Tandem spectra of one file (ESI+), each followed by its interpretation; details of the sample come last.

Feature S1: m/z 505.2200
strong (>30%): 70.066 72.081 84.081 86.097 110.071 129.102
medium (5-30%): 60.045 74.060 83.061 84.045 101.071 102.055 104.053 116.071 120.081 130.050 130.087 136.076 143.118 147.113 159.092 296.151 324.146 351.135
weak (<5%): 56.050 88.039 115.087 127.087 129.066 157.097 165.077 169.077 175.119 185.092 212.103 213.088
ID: Fragments with one fitting formula: 159.092 C10H11N2+, 147.113 C6H15N2O2+, 143.118 C7H15N2O+, 130.087 C6H12NO2+, 130.050 C5H8NO3+, 129.102 C6H13N2O+, 120.081 C8H10N+, 116.071 C5H10NO2+, 110.071 C5H8N3+, 102.055 C4H8NO2+, 101.071 C4H9N2O+, 86.097 C5H12N+, 84.081 C5H10N+, 84.045 C4H6NO+, 83.061 C4H7N2+, 74.060 C3H8NO+, 72.081 C4H10N+, 70.066 C4H8N+, 60.045 C2H6NO+. Retention 2.3 min.

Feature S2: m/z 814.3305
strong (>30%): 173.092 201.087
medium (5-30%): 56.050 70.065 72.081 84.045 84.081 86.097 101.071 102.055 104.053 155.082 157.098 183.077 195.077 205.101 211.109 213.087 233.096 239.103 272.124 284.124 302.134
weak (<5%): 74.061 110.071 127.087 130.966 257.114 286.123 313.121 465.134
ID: Fragments with one fitting formula: 173.092 C7H13N2O3+, 157.098 C7H13N2O2+, 155.082 C7H11N2O2+, 102.055 C4H8NO2+, 101.071 C4H9N2O+, 86.097 C5H12N+, 84.081 C5H10N+, 84.045 C4H6NO+, 72.081 C4H10N+, 70.065 C4H8N+, 56.050 C3H6N+. Retention 2.4 min.

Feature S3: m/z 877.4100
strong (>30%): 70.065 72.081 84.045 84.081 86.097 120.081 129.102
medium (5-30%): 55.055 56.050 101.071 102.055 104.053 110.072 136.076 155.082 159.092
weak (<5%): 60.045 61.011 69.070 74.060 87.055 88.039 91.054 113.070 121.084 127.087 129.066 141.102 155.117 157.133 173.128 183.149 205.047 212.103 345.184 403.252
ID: Fragments with one fitting formula: 159.092 C10H11N2+, 155.082 C7H11N2O2+, 120.081 C8H10N+, 102.055 C4H8NO2+, 101.071 C4H9N2O+, 86.097 C5H12N+, 84.081 C5H10N+, 84.045 C4H6NO+, 72.081 C4H10N+, 70.065 C4H8N+, 56.050 C3H6N+, 55.055 C4H7+. Retention 4.2 min.

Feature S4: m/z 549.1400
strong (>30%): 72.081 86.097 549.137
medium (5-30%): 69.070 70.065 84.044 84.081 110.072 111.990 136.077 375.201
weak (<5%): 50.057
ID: Fragments with one fitting formula: 110.072 C5H8N3+, 86.097 C5H12N+, 84.081 C5H10N+, 84.044 C4H6NO+, 72.081 C4H10N+, 70.065 C4H8N+, 69.070 C5H9+. Retention 4.3 min.

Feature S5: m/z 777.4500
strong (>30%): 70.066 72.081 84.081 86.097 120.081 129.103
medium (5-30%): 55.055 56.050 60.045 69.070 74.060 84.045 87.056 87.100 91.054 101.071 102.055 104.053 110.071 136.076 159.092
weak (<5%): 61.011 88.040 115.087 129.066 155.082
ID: Fragments with one fitting formula: 159.092 C10H11N2+, 136.076 C8H10NO+, 129.103 C6H13N2O+, 120.081 C8H10N+, 110.071 C5H8N3+, 102.055 C4H8NO2+, 101.071 C4H9N2O+, 91.054 C7H7+, 87.056 C3H7N2O+, 86.097 C5H12N+, 84.081 C5H10N+, 84.045 C4H6NO+, 74.060 C3H8NO+, 72.081 C4H10N+, 70.066 C4H8N+, 69.070 C5H9+, 60.045 C2H6NO+, 56.050 C3H6N+, 55.055 C4H7+. Retention 4.7 min.

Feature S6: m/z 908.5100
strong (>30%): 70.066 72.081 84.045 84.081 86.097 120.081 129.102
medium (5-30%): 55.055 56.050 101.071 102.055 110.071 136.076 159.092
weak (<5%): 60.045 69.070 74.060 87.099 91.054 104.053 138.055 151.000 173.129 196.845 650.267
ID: Fragments with one fitting formula: 159.092 C10H11N2+, 129.102 C6H13N2O+, 120.081 C8H10N+, 110.071 C5H8N3+, 102.055 C4H8NO2+, 101.071 C4H9N2O+, 86.097 C5H12N+, 84.081 C5H10N+, 84.045 C4H6NO+, 72.081 C4H10N+, 70.066 C4H8N+, 56.050 C3H6N+, 55.055 C4H7+. Retention 5.2 min.

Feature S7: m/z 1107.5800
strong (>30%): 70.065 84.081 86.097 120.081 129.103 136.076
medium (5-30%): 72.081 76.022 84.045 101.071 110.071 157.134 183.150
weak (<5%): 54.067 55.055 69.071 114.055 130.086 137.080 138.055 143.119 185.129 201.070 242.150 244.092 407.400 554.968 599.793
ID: Fragments with one fitting formula: 157.134 C8H17N2O+, 136.076 C8H10NO+, 129.103 C6H13N2O+, 120.081 C8H10N+, 110.071 C5H8N3+, 101.071 C4H9N2O+, 86.097 C5H12N+, 84.081 C5H10N+, 84.045 C4H6NO+, 72.081 C4H10N+, 70.065 C4H8N+. Retention 5.5 min.

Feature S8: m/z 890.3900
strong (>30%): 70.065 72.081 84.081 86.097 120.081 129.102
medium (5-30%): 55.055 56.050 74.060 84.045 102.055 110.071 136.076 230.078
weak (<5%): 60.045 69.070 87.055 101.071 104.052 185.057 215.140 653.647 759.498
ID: Fragments with one fitting formula: 136.076 C8H10NO+, 129.102 C6H13N2O+, 120.081 C8H10N+, 110.071 C5H8N3+, 102.055 C4H8NO2+, 86.097 C5H12N+, 84.081 C5H10N+, 84.045 C4H6NO+, 74.060 C3H8NO+, 72.081 C4H10N+, 70.065 C4H8N+, 56.050 C3H6N+, 55.055 C4H7+. Retention 5.5 min.

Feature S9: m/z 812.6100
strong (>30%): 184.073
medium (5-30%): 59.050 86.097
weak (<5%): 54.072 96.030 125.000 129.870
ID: Fragments with one fitting formula: 86.097 C5H12N+, 59.050 C3H7O+. Retention 9.3 min.

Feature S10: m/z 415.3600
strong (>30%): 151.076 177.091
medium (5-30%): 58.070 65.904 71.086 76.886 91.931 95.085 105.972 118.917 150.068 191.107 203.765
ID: Tentative composition C28H47O2+. Likely class: Prenol lipids. Retention 9.9 min.
Possible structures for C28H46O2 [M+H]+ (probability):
- CC(C)=CCCC(C)CCCC(C)CCCC1(C)CCc2c(C)c(O)cc(C)c2O1: 0.20
- CC(=CCCC1(C)CCc2cc(O)c(C)c(C)c2O1)CCCC(C)CCCC(C)C: 0.20
- something else: 0.60
Peaks:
- 191.107 C12H15O2+
- 177.091 C11H13O2+
- 151.076 C9H11O2+
- 95.085 C7H11+
- 71.086 C5H11+

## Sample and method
Sample origin: Mus musculus
Mass spectrometer: Q Exactive
Sample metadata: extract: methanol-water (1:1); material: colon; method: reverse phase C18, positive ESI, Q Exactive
Data set: ABX 3D Mouse Plates 1-16
Keywords: 3DMouse
MassIVE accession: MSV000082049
